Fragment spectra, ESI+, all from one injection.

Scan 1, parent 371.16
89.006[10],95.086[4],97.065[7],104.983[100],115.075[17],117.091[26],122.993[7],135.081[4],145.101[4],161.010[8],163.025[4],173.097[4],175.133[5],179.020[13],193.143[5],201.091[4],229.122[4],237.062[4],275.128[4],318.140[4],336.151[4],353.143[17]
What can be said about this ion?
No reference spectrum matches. No confident formula. Small ions: 117.091 C6H13O2+, 115.075 C6H11O2+, 97.065 C6H9O+. Eluted at 6.4 min.

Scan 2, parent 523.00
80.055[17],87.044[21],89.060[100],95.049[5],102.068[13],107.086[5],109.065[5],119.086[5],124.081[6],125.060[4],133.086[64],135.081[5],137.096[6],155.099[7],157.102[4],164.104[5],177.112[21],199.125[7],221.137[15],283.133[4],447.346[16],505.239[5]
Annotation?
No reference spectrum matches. No confident formula. Small ions: 133.086 C6H13O3+, 119.086 C9H11+, 109.065 C7H9O+, 107.086 C8H11+, 89.060 C4H9O2+, 87.044 C4H7O2+. Often a marker: 133.086 (polyethylene glycol unit), 89.060 (polyethylene glycol unit); isomers are possible. Eluted at 6.4 min.

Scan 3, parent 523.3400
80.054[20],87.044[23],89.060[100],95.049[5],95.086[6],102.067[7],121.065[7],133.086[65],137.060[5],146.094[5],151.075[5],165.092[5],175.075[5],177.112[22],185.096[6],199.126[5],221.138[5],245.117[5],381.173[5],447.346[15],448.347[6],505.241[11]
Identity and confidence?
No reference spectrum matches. No confident formula. Small ions: 133.086 C6H13O3+, 95.086 C7H11+, 89.060 C4H9O2+, 87.044 C4H7O2+. Often a marker: 133.086 (polyethylene glycol unit), 89.060 (polyethylene glycol unit); isomers are possible. Eluted at 6.4 min.

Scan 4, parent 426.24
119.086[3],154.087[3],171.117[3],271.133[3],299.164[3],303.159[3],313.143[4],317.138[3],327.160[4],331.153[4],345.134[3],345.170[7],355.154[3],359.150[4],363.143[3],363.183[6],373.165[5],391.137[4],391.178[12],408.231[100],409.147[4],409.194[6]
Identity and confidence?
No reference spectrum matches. No confident formula. Eluted at 6.4 min.

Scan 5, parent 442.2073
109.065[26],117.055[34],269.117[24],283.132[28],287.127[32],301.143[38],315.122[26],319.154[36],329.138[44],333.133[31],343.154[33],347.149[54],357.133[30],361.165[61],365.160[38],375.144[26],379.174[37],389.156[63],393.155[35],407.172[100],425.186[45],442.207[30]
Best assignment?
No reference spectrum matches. No confident formula. Small ions: 117.055 C5H9O3+, 109.065 C7H9O+. Eluted at 6.4 min.

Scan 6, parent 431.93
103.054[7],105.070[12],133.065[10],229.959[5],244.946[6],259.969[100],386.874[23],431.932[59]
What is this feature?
Likely inorganic or metal-containing ion. Confidence 0.80. Eluted at 6.4 min.

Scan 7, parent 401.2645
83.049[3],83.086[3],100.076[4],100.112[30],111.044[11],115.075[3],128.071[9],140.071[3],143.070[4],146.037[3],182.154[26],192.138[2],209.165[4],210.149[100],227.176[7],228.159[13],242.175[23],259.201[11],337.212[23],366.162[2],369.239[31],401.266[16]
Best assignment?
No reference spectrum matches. No confident formula. Small ions: 128.071 C6H10NO2+, 111.044 C6H7O2+, 100.112 C6H14N+. Eluted at 6.4 min.

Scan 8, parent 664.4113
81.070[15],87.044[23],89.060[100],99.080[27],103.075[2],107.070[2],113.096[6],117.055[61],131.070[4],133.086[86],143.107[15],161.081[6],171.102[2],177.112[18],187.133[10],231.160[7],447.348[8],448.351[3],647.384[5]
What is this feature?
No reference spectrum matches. No confident formula. Small ions: 161.081 C7H13O4+, 143.107 C8H15O2+, 133.086 C6H13O3+, 117.055 C5H9O3+, 113.096 C7H13O+, 99.080 C6H11O+, 89.060 C4H9O2+, 87.044 C4H7O2+, 81.070 C6H9+. Often a marker: 133.086 (polyethylene glycol unit), 89.060 (polyethylene glycol unit); isomers are possible. Eluted at 6.4 min.

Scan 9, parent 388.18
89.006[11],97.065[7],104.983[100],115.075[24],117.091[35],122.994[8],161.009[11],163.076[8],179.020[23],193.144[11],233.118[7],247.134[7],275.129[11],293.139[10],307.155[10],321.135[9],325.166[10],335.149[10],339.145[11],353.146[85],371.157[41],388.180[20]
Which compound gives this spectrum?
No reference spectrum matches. No confident formula. Small ions: 117.091 C6H13O2+, 115.075 C6H11O2+, 97.065 C6H9O+. Eluted at 6.4 min.

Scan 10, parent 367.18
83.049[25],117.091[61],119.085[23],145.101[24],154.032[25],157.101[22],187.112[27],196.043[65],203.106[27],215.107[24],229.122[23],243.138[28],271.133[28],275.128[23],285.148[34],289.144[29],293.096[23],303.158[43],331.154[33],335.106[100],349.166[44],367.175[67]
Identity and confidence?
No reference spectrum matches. No confident formula. Small ions: 157.101 C12H13+, 145.101 C11H13+, 119.085 C9H11+, 117.091 C6H13O2+, 83.049 C5H7O+. Eluted at 6.4 min.

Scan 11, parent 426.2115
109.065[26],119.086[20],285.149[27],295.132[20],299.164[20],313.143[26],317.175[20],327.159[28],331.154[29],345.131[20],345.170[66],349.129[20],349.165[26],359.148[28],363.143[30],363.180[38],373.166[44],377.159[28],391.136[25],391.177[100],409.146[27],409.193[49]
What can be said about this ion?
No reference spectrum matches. No confident formula. Small ions: 119.086 C9H11+, 109.065 C7H9O+. Eluted at 6.5 min.

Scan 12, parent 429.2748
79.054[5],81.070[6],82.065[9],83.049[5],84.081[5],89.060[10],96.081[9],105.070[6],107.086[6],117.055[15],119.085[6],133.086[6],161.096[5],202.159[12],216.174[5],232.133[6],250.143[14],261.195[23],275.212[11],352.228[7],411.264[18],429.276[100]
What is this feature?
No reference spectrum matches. No confident formula. Small ions: 133.086 C6H13O3+, 119.085 C9H11+, 117.055 C5H9O3+, 107.086 C8H11+, 105.070 C8H9+, 96.081 C6H10N+, 89.060 C4H9O2+, 84.081 C5H10N+, 83.049 C5H7O+, 82.065 C5H8N+, 81.070 C6H9+, 79.054 C6H7+. Often a marker: 133.086 (polyethylene glycol unit), 89.060 (polyethylene glycol unit), 84.081 (lysine or pipecolate immonium); isomers are possible. Eluted at 6.5 min.

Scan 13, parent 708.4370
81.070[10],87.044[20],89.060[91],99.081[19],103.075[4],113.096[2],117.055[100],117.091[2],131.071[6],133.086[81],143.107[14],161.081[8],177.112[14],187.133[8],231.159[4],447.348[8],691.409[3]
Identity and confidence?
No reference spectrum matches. No confident formula. Small ions: 143.107 C8H15O2+, 133.086 C6H13O3+, 131.071 C6H11O3+, 117.055 C5H9O3+, 99.081 C6H11O+, 89.060 C4H9O2+, 87.044 C4H7O2+, 81.070 C6H9+. Often a marker: 133.086 (polyethylene glycol unit), 89.060 (polyethylene glycol unit); isomers are possible. Eluted at 6.5 min.

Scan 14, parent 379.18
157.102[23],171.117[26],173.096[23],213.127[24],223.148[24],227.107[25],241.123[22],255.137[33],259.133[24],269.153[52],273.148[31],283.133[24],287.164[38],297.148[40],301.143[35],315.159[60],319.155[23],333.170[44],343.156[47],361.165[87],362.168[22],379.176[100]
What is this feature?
Probably not a sample metabolite as such: calcium adduct ion, CaC16H34NO4Cl+. Confidence 0.55. Eluted at 6.5 min.

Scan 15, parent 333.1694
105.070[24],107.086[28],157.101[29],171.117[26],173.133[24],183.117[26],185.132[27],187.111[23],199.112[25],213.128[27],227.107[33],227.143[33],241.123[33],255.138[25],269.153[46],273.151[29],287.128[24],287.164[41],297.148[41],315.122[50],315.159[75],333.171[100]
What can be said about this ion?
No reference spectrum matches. No confident formula. Small ions: 173.133 C13H17+, 171.117 C13H15+, 157.101 C12H13+, 107.086 C8H11+, 105.070 C8H9+. Eluted at 6.5 min.

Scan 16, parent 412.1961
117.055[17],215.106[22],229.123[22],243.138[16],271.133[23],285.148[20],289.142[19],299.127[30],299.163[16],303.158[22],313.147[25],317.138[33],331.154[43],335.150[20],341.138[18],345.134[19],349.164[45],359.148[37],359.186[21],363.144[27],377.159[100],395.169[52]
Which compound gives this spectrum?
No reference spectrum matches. No confident formula. Small ions: 117.055 C5H9O3+. Eluted at 6.6 min.

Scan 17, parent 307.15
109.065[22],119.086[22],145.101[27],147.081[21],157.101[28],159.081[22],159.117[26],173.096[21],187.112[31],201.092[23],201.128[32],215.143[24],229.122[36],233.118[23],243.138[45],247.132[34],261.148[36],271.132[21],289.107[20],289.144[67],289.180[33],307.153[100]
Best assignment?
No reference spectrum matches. No confident formula. Small ions: 159.117 C12H15+, 157.101 C12H13+, 145.101 C11H13+, 119.086 C9H11+, 109.065 C7H9O+. Eluted at 6.6 min.

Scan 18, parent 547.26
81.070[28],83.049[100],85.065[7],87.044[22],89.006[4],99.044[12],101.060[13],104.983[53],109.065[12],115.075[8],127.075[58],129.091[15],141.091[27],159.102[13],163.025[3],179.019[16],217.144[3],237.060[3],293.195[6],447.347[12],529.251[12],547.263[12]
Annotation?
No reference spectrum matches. No confident formula. Small ions: 159.102 C8H15O3+, 141.091 C8H13O2+, 129.091 C7H13O2+, 127.075 C7H11O2+, 115.075 C6H11O2+, 109.065 C7H9O+, 101.060 C5H9O2+, 99.044 C5H7O2+, 87.044 C4H7O2+, 85.065 C5H9O+, 83.049 C5H7O+, 81.070 C6H9+. Eluted at 6.6 min.

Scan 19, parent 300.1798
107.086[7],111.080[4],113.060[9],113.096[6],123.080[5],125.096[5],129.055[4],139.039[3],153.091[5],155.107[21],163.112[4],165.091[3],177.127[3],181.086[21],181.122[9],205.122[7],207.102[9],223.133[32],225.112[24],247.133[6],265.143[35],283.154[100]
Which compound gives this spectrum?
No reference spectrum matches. No confident formula. Small ions: 155.107 C9H15O2+, 113.096 C7H13O+, 113.060 C6H9O2+, 107.086 C8H11+. Eluted at 6.6 min.

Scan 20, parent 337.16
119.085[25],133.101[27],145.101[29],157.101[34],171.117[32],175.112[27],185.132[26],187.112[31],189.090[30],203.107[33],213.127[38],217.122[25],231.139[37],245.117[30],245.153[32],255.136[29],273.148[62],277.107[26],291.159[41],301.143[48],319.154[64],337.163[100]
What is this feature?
Probably not a sample metabolite as such: calcium adduct ion, CaC13H31NO4S+. Confidence 0.57. Eluted at 6.6 min.

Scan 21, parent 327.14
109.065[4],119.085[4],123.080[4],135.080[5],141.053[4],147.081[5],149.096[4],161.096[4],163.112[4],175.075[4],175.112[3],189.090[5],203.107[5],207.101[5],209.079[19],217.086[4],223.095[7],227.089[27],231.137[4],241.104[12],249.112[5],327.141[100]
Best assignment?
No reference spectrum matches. No confident formula. Small ions: 163.112 C11H15O+, 123.080 C8H11O+, 119.085 C9H11+, 109.065 C7H9O+. Eluted at 6.6 min.

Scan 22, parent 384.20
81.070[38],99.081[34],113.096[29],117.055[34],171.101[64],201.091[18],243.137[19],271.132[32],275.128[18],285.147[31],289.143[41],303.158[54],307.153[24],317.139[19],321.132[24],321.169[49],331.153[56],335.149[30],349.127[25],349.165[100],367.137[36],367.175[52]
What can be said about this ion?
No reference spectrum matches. No confident formula. Small ions: 117.055 C5H9O3+, 113.096 C7H13O+, 99.081 C6H11O+, 81.070 C6H9+. Eluted at 6.6 min.

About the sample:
Source given for the study: environmental samples
Acquired on: Q Exactive
Preparation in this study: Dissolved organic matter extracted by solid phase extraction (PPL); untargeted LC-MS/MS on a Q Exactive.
Run details: material: coral reef dissolved organic matter (PPL extract); setting: coral reef incubation experiment; extract: solid phase extraction PPL
Study: Coral reef DOM - REACTOME Hawaii 2017
Keywords: Coral, Incubation, Marine DOM
